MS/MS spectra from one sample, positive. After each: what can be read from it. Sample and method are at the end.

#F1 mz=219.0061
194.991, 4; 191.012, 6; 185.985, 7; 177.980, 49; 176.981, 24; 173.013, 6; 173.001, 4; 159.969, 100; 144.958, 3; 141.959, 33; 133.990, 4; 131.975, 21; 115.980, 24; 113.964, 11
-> Reads as inorganic or metal-containing ion. tR 3.3 min.

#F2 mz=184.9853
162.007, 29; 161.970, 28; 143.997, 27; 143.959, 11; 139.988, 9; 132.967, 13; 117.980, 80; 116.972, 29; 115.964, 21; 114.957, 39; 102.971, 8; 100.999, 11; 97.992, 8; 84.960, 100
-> Reads as inorganic or metal-containing ion. tR 3.4 min.

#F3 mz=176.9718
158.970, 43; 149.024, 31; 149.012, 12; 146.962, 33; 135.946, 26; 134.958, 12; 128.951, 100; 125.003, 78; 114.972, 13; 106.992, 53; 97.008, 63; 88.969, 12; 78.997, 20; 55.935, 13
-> Reads as inorganic or metal-containing ion. tR 3.4 min.

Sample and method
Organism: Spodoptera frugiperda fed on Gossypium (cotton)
MS platform: Q Exactive
Preparation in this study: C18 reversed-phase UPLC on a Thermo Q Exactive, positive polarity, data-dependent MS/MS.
Sample metadata: method: C18 reversed phase UPLC, positive mode, Q Exactive; material: larval midgut content
Project: Massive Cotton pos gutcontent faeces
MassIVE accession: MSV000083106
